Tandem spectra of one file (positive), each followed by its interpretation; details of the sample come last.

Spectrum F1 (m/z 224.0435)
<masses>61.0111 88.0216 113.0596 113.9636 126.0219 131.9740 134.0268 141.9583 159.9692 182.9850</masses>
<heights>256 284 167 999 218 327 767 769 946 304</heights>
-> Unknown. Observed at 1.6 min.

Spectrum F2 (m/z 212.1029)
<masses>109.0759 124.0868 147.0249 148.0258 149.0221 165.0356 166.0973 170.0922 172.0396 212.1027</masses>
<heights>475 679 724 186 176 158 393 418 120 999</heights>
<label>"C6H9N2+" "C6H10N3+ (C3H4O3 lost)" "" "" "" "" "C8H12N3O+ (CH2O2 lost)" "C7H12N3O2+ (C2H2O lost)" "" "C9H14N3O3+ precursor"</label>
-> Ion formula C9H14N3O3+; adduct and structure open. Class: Carboxylic acids and derivatives. (p = 1.00). Observed at 0.3 min.

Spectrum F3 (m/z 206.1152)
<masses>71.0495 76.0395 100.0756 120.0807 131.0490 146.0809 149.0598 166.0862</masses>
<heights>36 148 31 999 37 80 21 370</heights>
<label>"" "C2H6NO2+" "" "C8H10N+ (C4H6O2 lost)" "" "" "" "C9H12NO2+ (C3H4 lost)"</label>
-> Likely formula C12H15NO2 ([M+H]+, ion C12H16NO2+). (p = 0.83). Observed at 0.5 min.

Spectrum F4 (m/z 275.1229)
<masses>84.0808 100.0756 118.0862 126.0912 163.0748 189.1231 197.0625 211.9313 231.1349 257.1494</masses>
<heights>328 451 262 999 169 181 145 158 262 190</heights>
<label>"C5H10N+" "C5H10NO+" "C5H12NO2+" "C7H12NO+" "C10H11O2+" "C8H17N2O3+ (C3H2O3 lost)" "" "" "C10H19N2O4+ (CO2 lost)" ""</label>
-> Ion formula probably C11H19N2O6+. This scan alone may not settle the call. (p = 0.56). Observed at 0.6 min.

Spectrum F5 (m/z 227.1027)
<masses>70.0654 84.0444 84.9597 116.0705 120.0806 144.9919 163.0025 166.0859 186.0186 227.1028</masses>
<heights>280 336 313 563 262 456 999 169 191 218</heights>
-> Likely formula C10H14N2O4 ([M+H]+, ion C10H15N2O4+). Observed at 0.5 min.

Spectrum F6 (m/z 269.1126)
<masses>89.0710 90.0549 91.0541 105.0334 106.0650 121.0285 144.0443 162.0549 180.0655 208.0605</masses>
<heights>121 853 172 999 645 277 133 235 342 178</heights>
<label>"C3H9N2O+" "C3H8NO2+" "C7H7+" "C7H5O+" "C7H8N+" "C7H5O2+" "C9H6NO+" "C9H8NO2+" "C9H10NO3+ (C3H7NO2 lost)" "C10H10NO4+ (C2H7NO lost)"</label>
-> Likely formula C12H16N2O5 ([M+H]+, ion C12H17N2O5+). (p = 0.84). Observed at 1.4 min.

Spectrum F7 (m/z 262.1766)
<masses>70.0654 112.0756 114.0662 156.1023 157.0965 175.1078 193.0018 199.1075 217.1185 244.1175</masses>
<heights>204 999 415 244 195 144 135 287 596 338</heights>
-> Precursor loses C2H7N to 217.1185. Low-mass fragments fit 156.1023 C8H14NO2+, 112.0756 C6H10NO+, 70.0654 C4H8N+. Observed at 0.4 min.

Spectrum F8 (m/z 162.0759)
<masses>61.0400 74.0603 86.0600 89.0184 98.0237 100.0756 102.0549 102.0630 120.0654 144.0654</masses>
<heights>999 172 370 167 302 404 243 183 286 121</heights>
<label>"" "C3H8NO+ (C3H4O3 lost)" "C4H8NO+ (C2H4O3 lost)" "" "C4H4NO2+ (C2H8O2 lost)" "C5H10NO+ (CH2O3 lost)" "C4H8NO2+ (C2H4O2 lost)" "" "C4H10NO3+ (C2H2O lost)" "C6H10NO3+ (H2O lost)"</label>
-> Likely formula C6H11NO4 ([M+H]+, ion C6H12NO4+). (p = 0.91). Observed at 0.4 min.

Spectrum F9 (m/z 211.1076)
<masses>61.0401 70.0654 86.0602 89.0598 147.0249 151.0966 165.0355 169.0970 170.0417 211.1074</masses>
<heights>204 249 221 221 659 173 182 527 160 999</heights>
<label>"" "C4H8N+" "C4H8NO+" "C4H9O2+" "" "" "" "C8H13N2O2+ (C2H2O lost)" "" "C10H15N2O3+ precursor"</label>
-> Ion formula probably C10H15N2O3+. Another ion of the same compound would help confirm this. (p = 0.71). Observed at 0.5 min.

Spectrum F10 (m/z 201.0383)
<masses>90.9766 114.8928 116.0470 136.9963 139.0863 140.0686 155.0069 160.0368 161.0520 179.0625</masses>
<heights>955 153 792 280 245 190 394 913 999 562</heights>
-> No annotation. Observed at 0.3 min.

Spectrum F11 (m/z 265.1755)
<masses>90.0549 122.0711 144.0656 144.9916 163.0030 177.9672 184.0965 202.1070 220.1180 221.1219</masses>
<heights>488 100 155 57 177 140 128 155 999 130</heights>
<label>"C3H8NO2+" "" "C6H10NO3+" "" "" "" "C9H14NO3+ (C2H11NO2 lost)" "C9H16NO4+ (C2H9NO lost)" "C9H18NO5+ (C2H7N lost)" ""</label>
-> Likely formula C11H21NO5 ([M+NH4]+, ion C11H25N2O5+). (p = 0.72). Observed at 0.6 min.

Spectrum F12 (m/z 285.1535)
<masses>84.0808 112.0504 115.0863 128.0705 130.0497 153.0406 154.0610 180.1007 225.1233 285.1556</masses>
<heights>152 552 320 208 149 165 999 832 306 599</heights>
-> Low-mass fragments fit 130.0497 C5H8NO3+, 128.0705 C6H10NO2+, 115.0863 C5H11N2O+, 84.0808 C5H10N+. Observed at 0.5 min.

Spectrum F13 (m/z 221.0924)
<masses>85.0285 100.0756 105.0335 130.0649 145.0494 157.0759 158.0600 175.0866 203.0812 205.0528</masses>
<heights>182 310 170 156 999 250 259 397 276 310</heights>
<label>"C4H5O2+" "C5H10NO+" "C7H5O+" "C9H8N+ (C2H5NO3 lost)" "" "C10H9N2+ (CH2O2 + H2O lost)" "C10H8NO+ (CH5NO2 lost)" "C10H11N2O+ (CH2O2 lost)" "C11H11N2O2+ (H2O lost)" ""</label>
-> Likely formula C11H12N2O3 ([M+H]+, ion C11H13N2O3+). (p = 0.95). Observed at 0.4 min.
Possible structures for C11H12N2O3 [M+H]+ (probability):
Oxindolylalanine, NC(CC1C(=O)Nc2ccccc21)C(=O)O: 0.33
O=C(O)C1CC2(O)c3ccccc3NC2N1: 0.12
O=CC1CC2(O)c3ccccc3NC2(O)N1: 0.05
none of these: 0.50

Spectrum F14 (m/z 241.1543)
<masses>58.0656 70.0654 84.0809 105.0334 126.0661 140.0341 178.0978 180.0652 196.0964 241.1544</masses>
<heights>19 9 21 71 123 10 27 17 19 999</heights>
<label>"C3H8N+" "C4H8N+" "C5H10N+" "C7H5O+" "" "C6H6NO3+" "C11H14O2+•" "" "C10H14NO3+ (C2H7N lost)" "C12H21N2O3+ precursor"</label>
-> Ion formula probably C12H21N2O3+. The call may need more than this one scan. (p = 0.79). Observed at 0.4 min.

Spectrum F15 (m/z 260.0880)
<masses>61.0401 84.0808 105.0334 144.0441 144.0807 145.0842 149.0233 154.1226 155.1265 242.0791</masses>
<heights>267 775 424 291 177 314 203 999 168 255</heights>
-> Tentative formulas, best first: C10H18N3OS2+, score 0.36. Low-mass fragments fit 144.0807 C10H10N+, 84.0808 C5H10N+. Observed at 1.5 min.

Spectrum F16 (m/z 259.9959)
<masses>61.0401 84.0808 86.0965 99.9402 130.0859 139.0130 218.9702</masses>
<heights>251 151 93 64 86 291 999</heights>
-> Tentative formulas, best first: C10H11ClNOS2+, score 0.11. Low-mass fragments fit 139.0130 C5H3N2O3+. Observed at 1.0 min.

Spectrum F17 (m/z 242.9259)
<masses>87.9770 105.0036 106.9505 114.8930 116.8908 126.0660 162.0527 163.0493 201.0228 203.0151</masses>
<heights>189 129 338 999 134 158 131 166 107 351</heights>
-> Unassigned. Observed at 0.3 min.

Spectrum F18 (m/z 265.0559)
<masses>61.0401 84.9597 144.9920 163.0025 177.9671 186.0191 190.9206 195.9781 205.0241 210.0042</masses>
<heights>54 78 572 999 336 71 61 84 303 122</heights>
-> Tentative formulas, best first: C6H15N2NaO6P+, score 0.26. Observed at 0.1 min.

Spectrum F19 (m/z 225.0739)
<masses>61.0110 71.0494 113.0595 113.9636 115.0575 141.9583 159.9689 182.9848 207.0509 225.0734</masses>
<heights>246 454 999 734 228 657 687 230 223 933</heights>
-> Low-mass fragments fit 71.0494 C4H7O+. Observed at 1.6 min.

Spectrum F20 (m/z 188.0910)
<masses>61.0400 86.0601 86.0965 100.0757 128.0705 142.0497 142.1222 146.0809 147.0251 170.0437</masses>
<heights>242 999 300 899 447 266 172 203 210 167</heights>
<label>"" "C4H8NO+" "C5H12N+" "C5H10NO+ (C3H4O3 lost)" "C6H10NO2+ (C2H4O2 lost)" "C6H8NO3+ (C2H6O lost)" "" "C6H12NO3+ (C2H2O lost)" "" ""</label>
-> Likely formula C8H13NO4 ([M+H]+, ion C8H14NO4+). (p = 0.87). Observed at 0.4 min.

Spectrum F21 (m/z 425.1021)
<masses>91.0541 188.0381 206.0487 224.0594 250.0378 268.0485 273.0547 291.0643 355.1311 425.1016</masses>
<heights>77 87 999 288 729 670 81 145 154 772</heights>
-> Tentative formulas, best first: C18H21N2O8S+, score 0.30. Low-mass fragments fit 91.0541 C7H7+. Observed at 1.7 min.

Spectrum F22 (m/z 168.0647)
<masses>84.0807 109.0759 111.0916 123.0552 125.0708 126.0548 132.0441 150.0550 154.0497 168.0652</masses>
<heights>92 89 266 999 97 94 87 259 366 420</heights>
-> Ion formula C8H10NO3+; adduct and structure open. May be an in-source fragment. Much of the strong signal is not assigned to this ion. Observed at 0.4 min.

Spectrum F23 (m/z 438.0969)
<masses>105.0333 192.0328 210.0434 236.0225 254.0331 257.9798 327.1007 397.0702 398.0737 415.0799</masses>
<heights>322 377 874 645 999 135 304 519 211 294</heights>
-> Tentative formulas, best first: C18H20N3O8S+, score 0.43. Observed at 1.5 min.

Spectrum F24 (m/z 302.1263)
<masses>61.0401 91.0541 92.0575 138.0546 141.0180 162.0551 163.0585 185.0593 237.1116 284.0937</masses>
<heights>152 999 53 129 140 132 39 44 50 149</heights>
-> Tentative formulas, best first: C12H21N3O4P+, score 0.20. Low-mass fragments fit 91.0541 C7H7+. Observed at 1.7 min.

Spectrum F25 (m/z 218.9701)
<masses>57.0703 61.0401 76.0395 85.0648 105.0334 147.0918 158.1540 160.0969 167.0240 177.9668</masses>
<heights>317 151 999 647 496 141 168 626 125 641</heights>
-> Unassigned. Observed at 1.0 min.

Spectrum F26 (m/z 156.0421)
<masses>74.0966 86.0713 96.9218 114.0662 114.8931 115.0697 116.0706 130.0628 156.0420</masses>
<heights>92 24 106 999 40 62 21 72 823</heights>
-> No confident match or formula. Observed at 0.3 min.

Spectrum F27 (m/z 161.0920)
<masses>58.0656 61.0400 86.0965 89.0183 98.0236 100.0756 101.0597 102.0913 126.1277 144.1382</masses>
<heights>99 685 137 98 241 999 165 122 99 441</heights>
<label>"C3H8N+" "" "C5H12N+ (CHNO3 lost)" "" "C4H4NO2+ (C2H9NO lost)" "C5H10NO+ (CH3NO2 lost)" "C5H9O2+ (CH4N2O lost)" "C5H12NO+ (CHNO2 lost)" "" ""</label>
-> Likely formula C6H12N2O3 ([M+H]+, ion C6H13N2O3+). (p = 0.85). Observed at 0.4 min.

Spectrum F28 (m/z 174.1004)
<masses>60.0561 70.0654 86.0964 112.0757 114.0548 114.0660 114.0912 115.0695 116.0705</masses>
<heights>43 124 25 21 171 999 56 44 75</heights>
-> Low-mass fragments fit 116.0705 C5H10NO2+, 114.0912 C6H12NO+, 114.0548 C5H8NO2+, 70.0654 C4H8N+. Observed at 0.3 min.

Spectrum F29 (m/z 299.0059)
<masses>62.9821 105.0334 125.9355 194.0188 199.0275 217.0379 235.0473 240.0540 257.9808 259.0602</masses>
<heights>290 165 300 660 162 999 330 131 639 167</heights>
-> Unknown. Observed at 1.6 min.

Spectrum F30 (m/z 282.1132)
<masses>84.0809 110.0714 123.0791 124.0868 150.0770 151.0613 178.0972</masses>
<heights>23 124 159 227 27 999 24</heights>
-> Low-mass fragments fit 151.0613 C6H7N4O+, 124.0868 C6H10N3+. Observed at 0.4 min.

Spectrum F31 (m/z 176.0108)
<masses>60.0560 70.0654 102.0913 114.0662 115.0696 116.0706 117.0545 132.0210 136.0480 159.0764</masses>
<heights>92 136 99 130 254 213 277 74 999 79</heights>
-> Unknown. Observed at 0.3 min.

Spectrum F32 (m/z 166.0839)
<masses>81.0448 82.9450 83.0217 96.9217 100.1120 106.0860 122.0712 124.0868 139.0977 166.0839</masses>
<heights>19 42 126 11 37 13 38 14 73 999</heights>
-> Ion formula C7H13NNaO2+; adduct and structure open. Another ion of the same compound would help confirm this. Observed at 0.3 min.

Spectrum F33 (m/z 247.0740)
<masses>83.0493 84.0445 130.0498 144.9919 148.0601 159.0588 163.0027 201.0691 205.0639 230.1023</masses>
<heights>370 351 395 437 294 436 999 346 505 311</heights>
<label>"C5H7O+" "C4H6NO+" "C5H8NO3+" "" "C5H10NO4+ (C4H5NS lost)" "C6H11N2OS+ (C3H4O3 lost)" "" "C8H13N2O2S+ (CH2O2 lost)" "C7H13N2O3S+ (C2H2O lost)" ""</label>
-> Likely formula C9H14N2O4S ([M+H]+, ion C9H15N2O4S+). Class: Carboxylic acids and derivatives. This scan alone may not settle the call. (p = 0.77). Observed at 0.5 min.

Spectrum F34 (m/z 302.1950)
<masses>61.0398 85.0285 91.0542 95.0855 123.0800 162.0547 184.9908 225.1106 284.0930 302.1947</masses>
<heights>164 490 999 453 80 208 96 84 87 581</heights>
<label>"" "C4H5O2+" "C7H7+" "C7H11+" "C8H11O+" "C9H8NO2+" "" "" "" "C15H28NO5+ precursor"</label>
-> Tentatively the lipid CAR 8:1;O (C15H27NO5, [M+H]+). This scan alone may not settle the call. (p = 0.62). Observed at 1.7 min.

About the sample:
Sample origin: Rattus norvegicus
Instrument: Q Exactive
Preparation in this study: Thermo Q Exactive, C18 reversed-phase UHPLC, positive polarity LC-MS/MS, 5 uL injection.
Run details: method: C18 RP-UHPLC, Q Exactive, positive mode; material: urine
Tags: Urine, Plasma, metabolomics
